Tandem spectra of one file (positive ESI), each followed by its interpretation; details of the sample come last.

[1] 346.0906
Tall, > 25 %: 136.0618
Medium, 5–25 %: 81.0340 [C5H5O+] 122.0713 [C6H8N3+] 104.1073 [C5H14NO+] 148.0037 229.1546
Short, ≤ 5 %: 84.0813 [C5H10N+] 152.0566 137.0663 70.0657 60.0563 86.0968 113.0000 84.0448
ID: Ion formula probably C11H17N5O6P+. Eluted at 0.4 min.
Structure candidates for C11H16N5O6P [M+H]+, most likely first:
- COP(=O)(O)OCC1OC(n2cnc3c(N)ncnc32)CC1O 15%
- other 85%

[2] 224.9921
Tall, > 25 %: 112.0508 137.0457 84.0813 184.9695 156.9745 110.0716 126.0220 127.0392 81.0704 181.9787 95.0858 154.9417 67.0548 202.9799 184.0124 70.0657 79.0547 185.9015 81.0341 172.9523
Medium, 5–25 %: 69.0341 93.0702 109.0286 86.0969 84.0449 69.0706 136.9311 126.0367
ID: Likely inorganic or metal-containing ion. This scan alone may not settle the call. Eluted at 0.4 min.

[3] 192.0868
Tall, > 25 %: 118.0863 [C5H12NO2+ (loss of C2H2O3)] 132.0766 146.0600
Medium, 5–25 %: 84.0812 [C5H10N+] 90.0554 [C3H8NO2+] 135.0441 60.0563 170.9138 105.9633 146.0807 [C6H12NO3+ (loss of CH2O2)] 188.9244 94.0655 [C6H8N+ (loss of CH6O5)] 174.0546 62.9824 86.0605 [C4H8NO+] 58.0658 [C3H8N+] 107.9601 132.0444 91.0546 132.0658 [C5H10NO3+ (loss of C2H4O2)] 105.0702 100.0761 [C5H10NO+ (loss of C2H4O4)] 70.0657 [C4H8N+] 84.0448 [C4H6NO+] 150.0551 81.0703 [C6H9+] 144.1014 99.0082 [C4H3O3+ (loss of C3H11NO2)]
ID: The ion is C7H14NO5+. This scan alone may not settle the call. Eluted at 0.4 min.

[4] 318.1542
Tall, > 25 %: 300.1436 [C14H22NO6+ (loss of H2O)] 169.9857 85.0289 [C4H5O2+] 137.0457 [C4H9O5+] 111.0443 [C6H7O2+]
Medium, 5–25 %: 83.0496 [C5H7O+] 60.0815 [C3H10N+] 182.0811 [C9H12NO3+] 136.0756 [C8H10NO+] 301.1468 165.0544 [C9H9O3+] 84.0812 [C5H10N+] 318.1550 [precursor] 86.0968 [C5H12N+] 185.9596 70.0657 [C4H8N+] 196.8683 84.0449 [C4H6NO+] 144.1019 [C7H14NO2+] 123.0442 [C7H7O2+] 148.0036 277.9172
Short, ≤ 5 %: 139.0388 [C7H7O3+] 130.0500 [C5H8NO3+] 171.9808 103.0392 [C4H7O3+] 119.0492 [C8H7O+] 132.1015
ID: Tentatively the lipid CAR 7:2;O3 (C14H23NO7, [M+H]+). Eluted at 0.4 min.

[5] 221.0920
Tall, > 25 %: 104.1073 175.0865 [C10H11N2O+ (loss of CH2O2)] 85.0289 [C4H5O2+] 158.0600 [C10H8NO+ (loss of CH5NO2)] 130.0651 [C9H8N+ (loss of C2H5NO3)] 197.9519 86.0322
Medium, 5–25 %: 132.0444 [C8H6NO+ (loss of C3H7NO2)] 157.0760 [C10H9N2+ (loss of CH2O2 + H2O)] 219.1419 221.0924 [precursor] 137.0457 86.0968 195.9361 203.0820 [C11H11N2O2+ (loss of H2O)] 84.0813 [C5H10N+] 70.0657 [C4H8N+] 176.0900 72.0814 181.9790 60.0815 215.9625 162.9552 159.0639 84.0450 [C4H6NO+] 144.1019
Short, ≤ 5 %: 199.9514 105.1106
ID: The ion is C11H13N2O3+. This scan alone may not settle the call. Eluted at 0.4 min.

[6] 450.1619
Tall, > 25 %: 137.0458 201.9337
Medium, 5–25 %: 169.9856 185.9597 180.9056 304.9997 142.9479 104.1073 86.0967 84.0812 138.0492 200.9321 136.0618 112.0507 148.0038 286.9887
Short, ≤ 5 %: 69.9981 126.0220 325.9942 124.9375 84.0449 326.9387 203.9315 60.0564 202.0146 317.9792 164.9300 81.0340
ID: Low-mass fragments fit 112.0507 C4H6N3O+, 104.1073 C5H14NO+, 86.0967 C5H12N+, 84.0812 C5H10N+. No confident formula. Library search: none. Eluted at 0.4 min.

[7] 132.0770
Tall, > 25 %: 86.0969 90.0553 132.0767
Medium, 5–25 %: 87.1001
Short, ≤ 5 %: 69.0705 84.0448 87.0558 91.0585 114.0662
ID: The ion is C4H10N3O2+. May be an in-source fragment. Eluted at 0.4 min.

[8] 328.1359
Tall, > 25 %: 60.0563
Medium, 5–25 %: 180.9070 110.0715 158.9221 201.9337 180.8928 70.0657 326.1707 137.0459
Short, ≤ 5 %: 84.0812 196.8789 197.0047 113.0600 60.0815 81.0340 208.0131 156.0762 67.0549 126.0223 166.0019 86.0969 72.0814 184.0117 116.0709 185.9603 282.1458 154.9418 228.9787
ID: Low-mass fragments fit 110.0715 C5H8N3+, 70.0657 C4H8N+. No confident formula. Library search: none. Eluted at 0.4 min.

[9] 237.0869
Tall, > 25 %: 146.0599 [C9H8NO+ (loss of C2H5NO3)]
Medium, 5–25 %: 195.0028 84.0812 [C5H10N+] 70.0657 [C4H8N+] 132.9873 136.0757 [C8H10NO+] 218.1018 213.9404 147.0636 174.0548 [C10H8NO2+ (loss of CH5NO2)] 118.0652 [C8H8N+] 72.0813 81.0704 [C6H9+] 192.0658 [C10H10NO3+ (loss of CH3NO)] 86.0968 67.0548 [C5H7+] 237.0889 [precursor] 55.0549 [C4H7+] 74.0241 [C2H4NO2+] 94.0653 [C6H8N+] 220.0603 [C11H10NO4+ (loss of NH3)] 126.0221 84.0448 [C4H6NO+] 86.0605 [C4H8NO+]
Short, ≤ 5 %: 95.0859 [C7H11+] 235.1685 93.0703 [C7H9+] 195.9308
ID: Likely Formylkynurenine, NC(CC(=O)c1ccccc1NC=O)C(=O)O (C11H12N2O4, [M+H]+). Eluted at 0.4 min.
Structure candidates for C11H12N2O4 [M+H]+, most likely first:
- Formylkynurenine, NC(CC(=O)c1ccccc1NC=O)C(=O)O 78%
- 4-(2-aminophenyl)-2-formamido-4-oxobutanoic acid, Nc1ccccc1C(=O)CC(NC=O)C(=O)O 8%
- other 14%

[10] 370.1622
Tall, > 25 %: 104.1073 [C5H14NO+] 184.0733 86.0969 [C5H12N+] 124.9998 [C2H6O4P+] 370.1608 [precursor]
Medium, 5–25 %: 60.0815 [C3H10N+] 291.0163 67.0549 [C5H7+] 81.0704 [C6H9+] 273.0054 95.0859 [C7H11+] 147.1168 [C11H15+] 137.0457 [C4H9O5+] 109.1012 [C8H13+] 161.1322 [C12H17+] 70.0656 [C4H8N+] 84.0812 [C5H10N+] 110.0715 184.0123 352.1515 [C14H27NO7P+ (loss of H2O)] 105.0701 [C8H9+] 258.1092 148.0039 84.0447 [C4H6NO+] 81.0340 [C5H5O+] 166.0015 93.0702 [C7H9+] 126.0220
ID: Tentatively the lipid LPC 6:1;O (C14H28NO8P, [M+H]+). Eluted at 0.4 min.

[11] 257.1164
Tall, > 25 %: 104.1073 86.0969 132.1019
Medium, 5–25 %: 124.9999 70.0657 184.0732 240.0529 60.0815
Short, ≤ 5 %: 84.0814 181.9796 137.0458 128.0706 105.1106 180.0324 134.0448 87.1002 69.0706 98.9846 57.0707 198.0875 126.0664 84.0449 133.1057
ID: Low-mass fragments fit 104.1073 C5H14NO+, 86.0969 C5H12N+, 70.0657 C4H8N+, 60.0815 C3H10N+. Tentative formulas, best first: C8H21N2O5S+, score 0.37. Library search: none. Eluted at 0.4 min.

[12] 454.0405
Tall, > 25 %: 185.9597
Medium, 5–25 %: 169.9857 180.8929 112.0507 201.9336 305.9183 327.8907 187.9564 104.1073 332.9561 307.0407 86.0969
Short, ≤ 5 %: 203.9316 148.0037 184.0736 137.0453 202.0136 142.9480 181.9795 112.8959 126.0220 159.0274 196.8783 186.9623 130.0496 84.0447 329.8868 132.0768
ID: Likely inorganic or metal-containing ion. Eluted at 0.4 min.

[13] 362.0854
Tall, > 25 %: 136.0618
Medium, 5–25 %: 152.0566 97.0288 [C5H5O2+] 362.0851 [precursor] 112.0508 [C4H6N3O+] 81.0341 [C5H5O+] 169.9859
Short, ≤ 5 %: 86.0969 [C5H12N+] 163.9778 137.0662 84.0813 [C5H10N+] 263.9780 85.0289 344.9740 70.0657 132.1024 84.0449 72.0812 217.0630 265.0070 180.9051 132.0764 113.0001
ID: Ion C11H17N5O7P+, likely [M+H]+ of C11H16N5O7P; structure open. Eluted at 0.4 min.
Structure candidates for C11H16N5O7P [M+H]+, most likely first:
- COP(=O)(O)OCC1OC(n2cnc3c(N)ncnc32)C(O)C1O 30%
- COP(=O)(O)OC1C(CO)OC(n2cnc3c(N)ncnc32)C1O 4%
- other 66%

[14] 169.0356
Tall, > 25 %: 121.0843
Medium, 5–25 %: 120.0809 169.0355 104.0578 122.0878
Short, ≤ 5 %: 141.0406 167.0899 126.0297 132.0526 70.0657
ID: Ion formula probably C5H5N4O3+. Some main peaks are unassigned, so the spectrum may be mixed. Eluted at 0.4 min.

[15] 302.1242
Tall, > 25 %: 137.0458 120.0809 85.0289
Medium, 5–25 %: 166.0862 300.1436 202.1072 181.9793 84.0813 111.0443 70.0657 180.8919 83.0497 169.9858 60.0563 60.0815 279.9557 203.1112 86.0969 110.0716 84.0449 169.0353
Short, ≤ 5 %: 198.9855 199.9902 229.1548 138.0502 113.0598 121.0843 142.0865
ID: Low-mass fragments fit 120.0809 C8H10N+, 110.0716 C5H8N3+, 86.0969 C5H12N+, 85.0289 C4H5O2+, 84.0813 C5H10N+, 84.0449 C4H6NO+, 83.0497 C5H7O+, 70.0657 C4H8N+, 60.0815 C3H10N+. Tentative formulas, best first: C14H16N5O3+, score 0.43; C14H24NO2S2+, score 0.21. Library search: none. Eluted at 0.4 min.

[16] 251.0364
Tall, > 25 %: 136.0617 [C4H10NO4+] 126.0220 [C2H8NO3S+] 118.0864
Medium, 5–25 %: 85.0288 [C4H5O2+] 137.0459 249.1523 86.0322
Short, ≤ 5 %: 137.0661 162.0770 108.0116 119.0900
ID: [2M+H]+ of C2H7NO3S; best candidate, uncertain: Taurine, NCCS(=O)(=O)O. This ion alone may not settle the call. Eluted at 0.4 min.

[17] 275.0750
Tall, > 25 %: 159.0277 [C5H4N4NaO+] 200.0852
Medium, 5–25 %: 113.0000 85.0289 [C4H5O2+] 137.0458 [C5H5N4O+] 84.0813 [C5H10N+] 141.0116 84.0448 [C4H6NO+] 70.0657 [C4H8N+] 144.1021 60.0815 154.9416 148.0038 244.0751 275.0746 [precursor] 72.0814 [C4H10N+] 136.9310 58.0658 [C3H8N+] 252.9181
Short, ≤ 5 %: 130.0498 [C5H8NO3+] 69.0704 160.0325 86.0969 258.1320 154.0587 81.0340 230.1383 172.9527
ID: Ion C10H12N4NaO4+, likely [M+Na]+ of C10H12N4O4; structure open. Eluted at 0.4 min.
Structure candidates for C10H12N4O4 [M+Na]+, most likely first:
- Deoxyinosine, O=c1[nH]cnc2c1ncn2C1CC(O)C(CO)O1 13%
- other 87%

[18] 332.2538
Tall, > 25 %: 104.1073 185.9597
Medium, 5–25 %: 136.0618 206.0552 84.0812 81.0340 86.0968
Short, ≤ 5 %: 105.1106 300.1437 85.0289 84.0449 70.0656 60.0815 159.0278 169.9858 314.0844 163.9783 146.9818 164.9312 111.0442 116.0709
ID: Low-mass fragments fit 104.1073 C5H14NO+, 86.0968 C5H12N+, 84.0812 C5H10N+, 81.0340 C5H5O+. No confident formula. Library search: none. Eluted at 0.4 min.

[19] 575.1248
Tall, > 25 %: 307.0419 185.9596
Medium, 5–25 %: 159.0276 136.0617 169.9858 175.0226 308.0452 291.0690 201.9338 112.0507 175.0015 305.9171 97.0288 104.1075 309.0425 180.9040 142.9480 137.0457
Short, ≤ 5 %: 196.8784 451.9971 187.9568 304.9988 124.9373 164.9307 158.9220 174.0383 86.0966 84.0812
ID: Low-mass fragments fit 112.0507 C4H6N3O+, 104.1075 C5H14NO+, 97.0288 C5H5O2+. Tentative formulas, best first: C16H29N6O13P2+, score 0.39. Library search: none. Eluted at 0.4 min.

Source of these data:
Species: Mus musculus
Instrument: Q Exactive
Run details: material: heart slices; latitude and longitude as deposited: 35.19 N, 97.44 W; method: C8 column, positive mode, Q Exactive; extract: methanol-water (1:1)
Study: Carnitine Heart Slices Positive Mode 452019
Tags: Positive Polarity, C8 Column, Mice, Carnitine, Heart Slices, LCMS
